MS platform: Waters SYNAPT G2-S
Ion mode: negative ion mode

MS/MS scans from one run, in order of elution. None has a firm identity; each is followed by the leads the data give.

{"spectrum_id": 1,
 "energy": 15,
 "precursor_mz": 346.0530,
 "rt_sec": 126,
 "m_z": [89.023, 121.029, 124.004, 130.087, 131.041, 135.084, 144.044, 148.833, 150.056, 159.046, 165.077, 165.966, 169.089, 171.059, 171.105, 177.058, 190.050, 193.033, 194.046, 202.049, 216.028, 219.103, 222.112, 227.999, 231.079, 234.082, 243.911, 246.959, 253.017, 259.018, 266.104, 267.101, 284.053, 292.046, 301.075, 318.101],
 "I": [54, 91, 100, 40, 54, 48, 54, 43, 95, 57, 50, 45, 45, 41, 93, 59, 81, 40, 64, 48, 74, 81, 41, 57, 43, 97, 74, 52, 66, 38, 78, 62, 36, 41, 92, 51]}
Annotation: Composition C14H13NNaO8-; not identified further. Another ion of the same compound would help confirm this.

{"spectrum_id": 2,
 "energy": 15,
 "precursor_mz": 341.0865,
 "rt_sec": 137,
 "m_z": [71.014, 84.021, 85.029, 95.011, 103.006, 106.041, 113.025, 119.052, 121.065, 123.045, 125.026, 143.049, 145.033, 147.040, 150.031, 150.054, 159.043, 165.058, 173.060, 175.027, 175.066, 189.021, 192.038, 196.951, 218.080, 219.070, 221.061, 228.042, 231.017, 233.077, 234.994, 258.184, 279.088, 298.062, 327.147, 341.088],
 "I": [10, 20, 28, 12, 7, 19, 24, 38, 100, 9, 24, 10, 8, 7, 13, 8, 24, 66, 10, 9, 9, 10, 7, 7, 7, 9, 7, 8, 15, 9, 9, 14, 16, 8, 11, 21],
 "assignment": ["C3H3O2-", "", "C4H5O2-", "", "", "", "C5H5O3-", "C8H7O-", "C8H9O-", "C7H7O2-", "", "C10H7O-", "", "", "", "", "", "", "C11H9O2-", "", "", "", "", "", "", "", "", "", "C8H7O8-", "", "", "", "C14H15O6- (loss of CH2O3)", "", "", "precursor"]}
Annotation: Best ion formula, uncertain: C15H17O9-.

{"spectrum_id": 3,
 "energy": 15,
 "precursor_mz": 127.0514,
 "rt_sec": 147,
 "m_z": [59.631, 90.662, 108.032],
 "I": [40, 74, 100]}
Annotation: Best ion formula, uncertain: C5H7N2O2-. Another ion of the same compound would help confirm this. Some main peaks are unassigned, so the spectrum may be mixed.

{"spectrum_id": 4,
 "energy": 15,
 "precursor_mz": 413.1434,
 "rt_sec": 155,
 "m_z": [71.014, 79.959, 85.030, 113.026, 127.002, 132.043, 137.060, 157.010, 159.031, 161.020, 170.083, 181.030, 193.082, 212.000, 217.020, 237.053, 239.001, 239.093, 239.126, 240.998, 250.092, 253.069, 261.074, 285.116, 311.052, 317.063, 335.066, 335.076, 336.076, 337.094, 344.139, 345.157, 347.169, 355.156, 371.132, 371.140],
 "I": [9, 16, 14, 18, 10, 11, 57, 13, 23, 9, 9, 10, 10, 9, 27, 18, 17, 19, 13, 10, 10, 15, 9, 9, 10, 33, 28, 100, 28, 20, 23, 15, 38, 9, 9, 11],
 "assignment": ["C3H3O2-", "", "C4H5O2-", "", "", "", "C8H9O2-", "", "C6H7O5-", "", "", "", "", "", "C4H9O10-", "", "", "C12H15O5-", "", "C9H5O8-", "", "", "", "", "", "", "", "C16H15O8- (loss of C3H10O2)", "", "C16H17O8- (loss of C3H8O2)", "", "", "", "", "C17H23O9- (loss of C2H2O)", ""]}
Annotation: C19H25O10-; most likely C19H26O10 as [M-H]-. No structure assigned. This scan alone may not settle the call.

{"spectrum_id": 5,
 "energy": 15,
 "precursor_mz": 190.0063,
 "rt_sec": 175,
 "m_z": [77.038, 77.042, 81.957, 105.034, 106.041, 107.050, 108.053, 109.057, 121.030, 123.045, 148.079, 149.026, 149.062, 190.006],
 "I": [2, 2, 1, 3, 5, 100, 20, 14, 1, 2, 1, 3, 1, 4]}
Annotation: Best ion formula, uncertain: C7H6FO3S-. What was isolated is the M+1 isotope of that ion.

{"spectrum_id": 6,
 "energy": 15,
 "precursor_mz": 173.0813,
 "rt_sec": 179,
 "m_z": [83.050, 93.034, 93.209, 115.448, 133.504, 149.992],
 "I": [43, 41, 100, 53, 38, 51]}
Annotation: Composition C8H13O4-; not identified further. Some main peaks are unassigned, so the spectrum may be mixed.

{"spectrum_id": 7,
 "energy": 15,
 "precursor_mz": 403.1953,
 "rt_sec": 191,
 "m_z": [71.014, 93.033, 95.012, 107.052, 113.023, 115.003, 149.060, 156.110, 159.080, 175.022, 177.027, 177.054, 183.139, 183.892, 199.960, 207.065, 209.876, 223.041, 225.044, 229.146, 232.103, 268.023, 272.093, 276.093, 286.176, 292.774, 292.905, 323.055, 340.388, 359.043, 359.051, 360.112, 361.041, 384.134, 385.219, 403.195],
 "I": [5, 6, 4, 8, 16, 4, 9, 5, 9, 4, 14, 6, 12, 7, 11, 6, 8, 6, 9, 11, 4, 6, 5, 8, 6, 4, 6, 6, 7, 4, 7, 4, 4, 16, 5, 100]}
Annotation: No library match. No formula scored well.

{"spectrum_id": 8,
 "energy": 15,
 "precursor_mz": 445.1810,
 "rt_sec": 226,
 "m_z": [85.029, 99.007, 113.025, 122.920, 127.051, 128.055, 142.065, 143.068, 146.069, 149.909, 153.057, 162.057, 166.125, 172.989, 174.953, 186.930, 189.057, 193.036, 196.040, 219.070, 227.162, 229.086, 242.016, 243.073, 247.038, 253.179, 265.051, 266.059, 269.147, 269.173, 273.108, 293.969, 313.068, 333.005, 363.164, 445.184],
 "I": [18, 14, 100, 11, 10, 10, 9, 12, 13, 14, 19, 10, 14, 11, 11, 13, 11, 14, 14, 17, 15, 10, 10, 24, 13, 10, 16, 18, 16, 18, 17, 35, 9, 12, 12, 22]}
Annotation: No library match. No formula scored well. The spectrum may be mixed.

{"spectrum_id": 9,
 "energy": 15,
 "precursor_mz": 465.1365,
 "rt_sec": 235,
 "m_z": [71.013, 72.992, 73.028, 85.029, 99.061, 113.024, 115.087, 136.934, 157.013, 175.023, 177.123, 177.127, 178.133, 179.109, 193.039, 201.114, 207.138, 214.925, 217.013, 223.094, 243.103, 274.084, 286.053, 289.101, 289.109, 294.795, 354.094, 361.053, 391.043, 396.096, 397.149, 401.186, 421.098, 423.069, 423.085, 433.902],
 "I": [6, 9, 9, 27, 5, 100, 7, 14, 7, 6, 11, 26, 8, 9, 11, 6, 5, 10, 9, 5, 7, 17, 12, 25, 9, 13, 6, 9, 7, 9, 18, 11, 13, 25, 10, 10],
 "assignment": ["", "H2NaO3-", "C3H5O2-", "C4H5O2-", "", "C5H5O3-", "", "", "C4H6NaO5-", "C4H8NaO6-", "", "", "", "C11H15O2-", "", "C10H17O4-", "", "", "", "C10H16NaO4-", "C15H15O3-", "", "", "", "C16H17O5-", "", "", "C15H14NaO9-", "", "", "", "", "", "", "", ""]}
Annotation: C20H26NaO11-; most likely C19H26O9 as [M-H+HCOONa]-. No structure assigned. Another ion of the same compound would help confirm this.

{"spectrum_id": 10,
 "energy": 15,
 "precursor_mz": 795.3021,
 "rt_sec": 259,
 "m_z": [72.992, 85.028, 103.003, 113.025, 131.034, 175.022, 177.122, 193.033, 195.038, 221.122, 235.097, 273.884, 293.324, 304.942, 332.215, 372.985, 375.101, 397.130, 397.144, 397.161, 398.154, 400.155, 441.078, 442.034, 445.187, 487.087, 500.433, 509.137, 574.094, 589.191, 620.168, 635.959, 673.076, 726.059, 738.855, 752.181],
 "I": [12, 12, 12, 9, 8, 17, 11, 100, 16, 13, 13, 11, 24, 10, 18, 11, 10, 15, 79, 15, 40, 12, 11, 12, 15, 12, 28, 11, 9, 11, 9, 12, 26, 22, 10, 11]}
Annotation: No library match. No formula scored well.

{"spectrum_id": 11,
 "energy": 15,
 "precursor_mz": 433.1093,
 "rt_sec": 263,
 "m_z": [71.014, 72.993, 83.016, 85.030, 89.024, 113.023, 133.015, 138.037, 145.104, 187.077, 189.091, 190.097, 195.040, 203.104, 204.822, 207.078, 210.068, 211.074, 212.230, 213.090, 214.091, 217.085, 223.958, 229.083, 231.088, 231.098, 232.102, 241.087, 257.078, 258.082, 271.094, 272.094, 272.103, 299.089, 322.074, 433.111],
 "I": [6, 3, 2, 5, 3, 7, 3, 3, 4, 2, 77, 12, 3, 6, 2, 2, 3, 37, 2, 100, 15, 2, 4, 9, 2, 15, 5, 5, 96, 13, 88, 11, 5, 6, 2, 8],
 "assignment": ["C3H3O2-", "", "", "C4H5O2-", "", "C3H6NaO3-", "", "", "C11H13-", "", "", "", "", "C11H16NaO2-", "", "", "", "C12H12NaO2-", "", "C12H14NaO2-", "", "", "", "C12H14NaO3-", "", "", "", "", "C13H14NaO4-", "", "C14H16NaO4-", "", "", "C15H16NaO5-", "", "precursor"]}
Annotation: C19H22NaO10-; most likely C19H24O10 as [M+Na-2H]-. No structure assigned. Another ion of the same compound would help confirm this.

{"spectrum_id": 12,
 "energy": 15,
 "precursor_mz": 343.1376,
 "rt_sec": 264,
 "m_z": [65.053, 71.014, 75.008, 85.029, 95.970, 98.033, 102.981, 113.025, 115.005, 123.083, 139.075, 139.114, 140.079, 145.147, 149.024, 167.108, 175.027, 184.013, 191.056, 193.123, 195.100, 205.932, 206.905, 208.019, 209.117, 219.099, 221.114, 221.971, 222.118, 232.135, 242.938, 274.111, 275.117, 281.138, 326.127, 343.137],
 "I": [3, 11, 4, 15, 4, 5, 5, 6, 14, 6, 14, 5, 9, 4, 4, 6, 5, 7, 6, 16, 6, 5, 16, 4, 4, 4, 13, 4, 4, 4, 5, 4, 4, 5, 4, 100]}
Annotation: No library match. No formula scored well.

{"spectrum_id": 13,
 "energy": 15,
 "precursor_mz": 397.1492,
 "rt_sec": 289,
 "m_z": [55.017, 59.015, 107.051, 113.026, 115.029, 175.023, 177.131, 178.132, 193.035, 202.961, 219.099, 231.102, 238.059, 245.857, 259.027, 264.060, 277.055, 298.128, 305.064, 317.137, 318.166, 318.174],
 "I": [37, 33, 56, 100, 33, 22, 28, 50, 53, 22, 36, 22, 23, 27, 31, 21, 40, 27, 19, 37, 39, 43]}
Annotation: Composition C19H25O9-; not identified further. This scan alone may not settle the call.

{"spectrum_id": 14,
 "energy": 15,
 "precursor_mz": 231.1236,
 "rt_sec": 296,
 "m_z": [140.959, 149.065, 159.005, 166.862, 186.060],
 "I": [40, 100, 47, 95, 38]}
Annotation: Best ion formula, uncertain: C11H19O5-. Another ion of the same compound would help confirm this. Some main peaks are unassigned, so the spectrum may be mixed.

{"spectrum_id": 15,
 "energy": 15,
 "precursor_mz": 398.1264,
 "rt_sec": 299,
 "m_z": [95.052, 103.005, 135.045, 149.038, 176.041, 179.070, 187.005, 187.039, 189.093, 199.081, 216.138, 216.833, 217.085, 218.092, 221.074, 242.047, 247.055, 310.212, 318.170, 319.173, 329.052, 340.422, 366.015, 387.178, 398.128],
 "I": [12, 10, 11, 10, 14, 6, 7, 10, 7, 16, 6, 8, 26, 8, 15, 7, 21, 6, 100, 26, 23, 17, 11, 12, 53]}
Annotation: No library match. No formula scored well. Neutral losses: SO3 to 318.170.

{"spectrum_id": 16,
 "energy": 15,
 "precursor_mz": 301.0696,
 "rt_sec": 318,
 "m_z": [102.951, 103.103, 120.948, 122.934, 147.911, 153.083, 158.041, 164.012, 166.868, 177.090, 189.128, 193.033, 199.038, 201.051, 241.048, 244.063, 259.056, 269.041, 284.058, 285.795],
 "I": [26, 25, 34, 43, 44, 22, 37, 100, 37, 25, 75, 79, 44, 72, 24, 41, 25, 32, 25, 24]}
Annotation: Best ion formula, uncertain: C16H13O6-. May be an in-source fragment. Some main peaks are unassigned, so the spectrum may be mixed.
